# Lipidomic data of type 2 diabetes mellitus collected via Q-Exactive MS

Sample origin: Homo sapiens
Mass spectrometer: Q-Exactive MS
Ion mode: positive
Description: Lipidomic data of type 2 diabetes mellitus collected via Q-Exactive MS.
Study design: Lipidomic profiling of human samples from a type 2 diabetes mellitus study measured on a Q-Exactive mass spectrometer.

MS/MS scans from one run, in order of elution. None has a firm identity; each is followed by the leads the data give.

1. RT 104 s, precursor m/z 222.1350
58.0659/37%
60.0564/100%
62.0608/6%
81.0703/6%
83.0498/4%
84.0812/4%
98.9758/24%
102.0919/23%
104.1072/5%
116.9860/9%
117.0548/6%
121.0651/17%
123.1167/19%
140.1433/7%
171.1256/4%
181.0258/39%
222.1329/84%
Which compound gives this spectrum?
By mass alone: 117.0548 C5H9O3+, 104.1072 C5H14NO+, 102.0919 C5H12NO+.

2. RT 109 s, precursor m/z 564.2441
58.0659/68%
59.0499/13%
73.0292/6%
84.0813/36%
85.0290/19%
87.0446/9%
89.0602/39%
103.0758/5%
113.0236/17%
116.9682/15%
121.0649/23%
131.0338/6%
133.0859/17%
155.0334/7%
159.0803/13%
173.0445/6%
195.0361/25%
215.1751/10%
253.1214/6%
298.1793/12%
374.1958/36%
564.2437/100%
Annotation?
By mass alone: 133.0859 C6H13O3+, 121.0649 C8H9O+, 113.0236 C5H5O3+, 103.0758 C5H11O2+, 89.0602 C4H9O2+, 87.0446 C4H7O2+, 85.0290 C4H5O2+, 84.0813 C5H10N+. Often a marker: 133.0859 (polyethylene glycol unit), 89.0602 (polyethylene glycol unit), 84.0813 (lysine or pipecolate immonium); isomers are possible.

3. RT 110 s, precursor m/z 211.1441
67.0549/14% "C5H7+"
81.0705/6% "C6H9+"
82.0657/19% "C5H8N+"
84.0813/14% "C5H10N+"
93.0703/14% "C7H9+"
95.0859/5% "C7H11+"
100.0761/6% "C5H10NO+"
107.0859/6% "C8H11+"
109.1015/5% "C8H13+"
110.0604/9% "C6H8NO+"
119.0855/6% "C9H11+ (loss of C2H8N2O2)"
123.0806/5% "C8H11O+ (loss of C3H8N2O)"
123.1169/6% "C9H15+ (loss of C2H4N2O2)"
133.1012/10% "C10H13+ (loss of CH6N2O2)"
135.0804/4% "C9H11O+ (loss of C2H8N2O)"
147.1166/9%
150.1276/9% "C10H16N+ (loss of CH3NO2)"
151.1116/33% "C10H15O+ (loss of CH4N2O)"
165.1389/5% "C10H17N2+ (loss of CH2O2)"
183.1494/6% "C10H19N2O+ (loss of CO)"
193.1347/26% "C11H17N2O+ (loss of H2O)"
211.1441/100% "precursor"
Annotation?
C11H19N2O2+; most likely C11H18N2O2 as [M+H]+. No structure assigned.
Possible structures (probability): Cyclo(proline-leucine), CC(C)CC1NC(=O)C2CCCN2C1=O as [M+H]+ (15%); 7-(5-methyl-2-oxoimidazolidin-4-yl)heptanoic acid, CC1NC(=O)NC1CCCCCCC(=O)O as [M+H-H2O]+ (3%); not listed (82%)

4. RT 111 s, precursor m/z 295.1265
58.0659/14% "C3H8N+"
59.0499/16% "C3H7O+"
88.0399/7% "C3H6NO2+"
101.0600/2% "C5H9O2+"
103.0756/7% "C5H11O2+"
120.0809/25% "C8H10N+"
123.0805/2% "C8H11O+"
123.1168/3% "C9H15+"
140.1433/7% "C9H18N+"
146.0600/2%
149.0596/4% "C9H9O2+"
160.0759/7% "C10H10NO+"
178.0859/5% "C10H12NO2+"
180.1023/3% "C10H14NO2+"
181.0845/2% "C8H14NaO3+"
192.0149/5%
193.0855/8% "C11H13O3+"
196.0580/54% "C7H11NNaO4+ (loss of C5H9NO)"
202.0860/9% "C12H12NO2+ (loss of H8NNaO3)"
235.1317/2%
236.1619/2%
295.1258/100% "precursor"
Which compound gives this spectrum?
C12H20N2NaO5+; most likely C12H20N2O5 as [M+Na]+. No structure assigned. Another ion of the same compound would help confirm this.

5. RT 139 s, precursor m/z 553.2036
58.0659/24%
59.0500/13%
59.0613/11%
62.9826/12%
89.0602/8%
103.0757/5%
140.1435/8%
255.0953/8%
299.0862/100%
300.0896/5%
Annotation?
By mass alone: 140.1435 C9H18N+, 89.0602 C4H9O2+.

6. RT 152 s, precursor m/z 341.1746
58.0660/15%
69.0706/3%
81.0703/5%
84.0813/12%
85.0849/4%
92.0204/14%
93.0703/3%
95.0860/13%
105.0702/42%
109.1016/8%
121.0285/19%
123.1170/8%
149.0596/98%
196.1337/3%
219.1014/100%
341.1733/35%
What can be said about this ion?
By mass alone: 123.1170 C9H15+, 121.0285 C7H5O2+, 109.1016 C8H13+, 105.0702 C8H9+, 95.0860 C7H11+, 84.0813 C5H10N+.

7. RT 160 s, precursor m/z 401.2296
58.0658/2%
59.0610/8%
70.0531/2%
83.0609/3%
89.0603/4%
91.0546/3% "C7H7+"
92.0201/4%
95.0859/2% "C7H11+"
105.0702/3% "C8H9+"
119.0492/8% "C8H7O+"
119.0856/3% "C9H11+"
120.0895/2%
133.0650/3% "C9H9O+"
141.0520/36% "C5H10NaO3+"
159.0416/2% "C8H8NaO2+"
173.0211/2% "C8H6NaO3+"
212.0689/3%
241.0944/7%
262.0853/2%
283.1674/7% "C17H24NaO2+"
374.1463/30%
401.2294/100% "precursor"
What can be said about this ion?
Best ion formula, uncertain: C22H34NaO5+.

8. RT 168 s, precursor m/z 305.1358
58.0657/3%
69.0704/2% "C5H9+"
81.0699/2% "C6H9+"
91.0545/9% "C7H7+"
92.0201/3%
109.1015/4% "C8H13+"
113.0602/15% "C6H9O2+"
119.0852/4% "C9H11+"
133.0998/2%
149.0599/2% "C9H9O2+"
159.9666/2%
212.2374/2%
273.1854/8%
280.7027/2%
305.1353/100% "precursor"
What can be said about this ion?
Best ion formula, uncertain: C15H22NaO5+.

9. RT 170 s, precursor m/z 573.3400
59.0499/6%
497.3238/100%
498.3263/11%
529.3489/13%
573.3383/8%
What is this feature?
Candidate ion formulas, none certain: C26H54O11P+, score 0.48.

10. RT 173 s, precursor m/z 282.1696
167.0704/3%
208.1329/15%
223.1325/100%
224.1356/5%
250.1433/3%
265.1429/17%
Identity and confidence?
The ion is C15H24NO4+.

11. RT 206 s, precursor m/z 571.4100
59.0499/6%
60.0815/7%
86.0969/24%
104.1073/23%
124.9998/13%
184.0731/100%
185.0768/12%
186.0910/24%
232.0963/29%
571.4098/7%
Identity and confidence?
By mass alone: 104.1073 C5H14NO+, 86.0969 C5H12N+. Often a marker: 104.1073 (choline); isomers are possible.

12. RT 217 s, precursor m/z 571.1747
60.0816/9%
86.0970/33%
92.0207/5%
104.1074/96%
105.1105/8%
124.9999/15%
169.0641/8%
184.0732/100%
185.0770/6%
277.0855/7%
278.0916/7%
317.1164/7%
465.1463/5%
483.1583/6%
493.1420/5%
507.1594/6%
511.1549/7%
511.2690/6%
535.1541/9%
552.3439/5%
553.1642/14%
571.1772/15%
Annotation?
By mass alone: 104.1074 C5H14NO+, 86.0970 C5H12N+. Often a marker: 104.1074 (choline); isomers are possible.

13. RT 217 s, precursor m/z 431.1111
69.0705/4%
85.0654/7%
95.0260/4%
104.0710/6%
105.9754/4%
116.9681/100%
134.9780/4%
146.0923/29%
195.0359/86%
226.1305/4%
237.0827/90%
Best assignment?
By mass alone: 104.0710 C4H10NO2+, 85.0654 C5H9O+.

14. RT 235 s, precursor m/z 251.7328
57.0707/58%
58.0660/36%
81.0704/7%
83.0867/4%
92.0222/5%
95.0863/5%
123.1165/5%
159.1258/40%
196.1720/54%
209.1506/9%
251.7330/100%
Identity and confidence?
Not annotated.

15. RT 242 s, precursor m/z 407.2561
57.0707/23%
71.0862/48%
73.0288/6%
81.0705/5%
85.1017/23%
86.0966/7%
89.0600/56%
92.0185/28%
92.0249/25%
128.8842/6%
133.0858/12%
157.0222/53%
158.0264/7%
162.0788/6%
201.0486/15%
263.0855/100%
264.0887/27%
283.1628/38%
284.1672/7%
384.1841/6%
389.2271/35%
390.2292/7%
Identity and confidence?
By mass alone: 92.0249 C4H2N3+, 89.0600 C4H9O2+, 86.0966 C5H12N+, 85.1017 C6H13+, 81.0705 C6H9+, 73.0288 C3H5O2+, 71.0862 C5H11+. Often a marker: 89.0600 (polyethylene glycol unit); isomers are possible.

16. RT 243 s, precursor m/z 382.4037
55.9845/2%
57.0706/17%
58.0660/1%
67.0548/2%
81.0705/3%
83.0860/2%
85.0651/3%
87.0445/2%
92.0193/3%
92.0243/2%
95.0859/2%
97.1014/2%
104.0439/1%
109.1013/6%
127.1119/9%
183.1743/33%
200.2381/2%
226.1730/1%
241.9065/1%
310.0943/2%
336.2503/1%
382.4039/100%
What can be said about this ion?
By mass alone: 127.1119 C8H15O+, 109.1013 C8H13+, 97.1014 C7H13+, 95.0859 C7H11+, 92.0243 C4H2N3+, 87.0445 C4H7O2+, 85.0651 C5H9O+, 81.0705 C6H9+, 67.0548 C5H7+.

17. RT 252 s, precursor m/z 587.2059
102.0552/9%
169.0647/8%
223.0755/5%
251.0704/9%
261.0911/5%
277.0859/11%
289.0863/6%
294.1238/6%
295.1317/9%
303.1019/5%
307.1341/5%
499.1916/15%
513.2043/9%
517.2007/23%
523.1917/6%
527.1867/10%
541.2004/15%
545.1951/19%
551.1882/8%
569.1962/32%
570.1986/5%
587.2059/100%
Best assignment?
Precursor loses H2O to 569.1962, C2H4O2 to 527.1867, CH2O2 + H2O to 523.1917. By mass alone: 102.0552 C4H8NO2+.

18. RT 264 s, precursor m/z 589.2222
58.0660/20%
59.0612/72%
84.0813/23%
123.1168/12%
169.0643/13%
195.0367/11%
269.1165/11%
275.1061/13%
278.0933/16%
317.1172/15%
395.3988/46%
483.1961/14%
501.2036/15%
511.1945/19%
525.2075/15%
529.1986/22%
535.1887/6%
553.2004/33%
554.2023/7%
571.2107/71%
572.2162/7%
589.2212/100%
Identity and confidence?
Precursor loses CH2O2 + H2O to 525.2075. By mass alone: 123.1168 C9H15+, 84.0813 C5H10N+. Often a marker: 84.0813 (lysine or pipecolate immonium); isomers are possible.

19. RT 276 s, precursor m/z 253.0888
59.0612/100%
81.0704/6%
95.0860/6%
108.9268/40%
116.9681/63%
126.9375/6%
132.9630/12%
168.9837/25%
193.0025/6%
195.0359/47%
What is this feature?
By mass alone: 95.0860 C7H11+, 81.0704 C6H9+.

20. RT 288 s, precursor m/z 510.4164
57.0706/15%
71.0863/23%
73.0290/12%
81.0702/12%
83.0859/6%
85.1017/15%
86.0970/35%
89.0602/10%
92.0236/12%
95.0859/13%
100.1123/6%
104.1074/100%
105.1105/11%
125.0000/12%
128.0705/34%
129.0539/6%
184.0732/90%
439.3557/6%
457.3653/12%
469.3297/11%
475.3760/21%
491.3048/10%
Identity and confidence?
By mass alone: 104.1074 C5H14NO+, 100.1123 C6H14N+, 95.0859 C7H11+, 89.0602 C4H9O2+, 86.0970 C5H12N+, 85.1017 C6H13+, 83.0859 C6H11+, 81.0702 C6H9+, 73.0290 C3H5O2+. Often a marker: 104.1074 (choline); isomers are possible.

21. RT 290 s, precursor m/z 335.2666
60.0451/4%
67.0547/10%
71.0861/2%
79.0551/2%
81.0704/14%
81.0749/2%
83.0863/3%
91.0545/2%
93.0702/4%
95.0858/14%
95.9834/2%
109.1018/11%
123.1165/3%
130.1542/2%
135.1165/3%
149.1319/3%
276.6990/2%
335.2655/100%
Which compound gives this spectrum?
By mass alone: 109.1018 C8H13+, 95.0858 C7H11+, 93.0702 C7H9+, 91.0545 C7H7+, 81.0704 C6H9+, 71.0861 C5H11+, 67.0547 C5H7+. Often a marker: 91.0545 (benzyl or tropylium); isomers are possible.

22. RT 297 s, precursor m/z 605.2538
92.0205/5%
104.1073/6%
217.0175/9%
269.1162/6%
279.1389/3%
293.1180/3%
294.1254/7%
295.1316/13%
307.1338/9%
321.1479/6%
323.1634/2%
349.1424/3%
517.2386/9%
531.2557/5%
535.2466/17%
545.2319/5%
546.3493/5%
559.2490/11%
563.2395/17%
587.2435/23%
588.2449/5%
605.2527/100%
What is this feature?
Precursor loses C2H2O3 to 531.2557. By mass alone: 104.1073 C5H14NO+. Often a marker: 104.1073 (choline); isomers are possible.
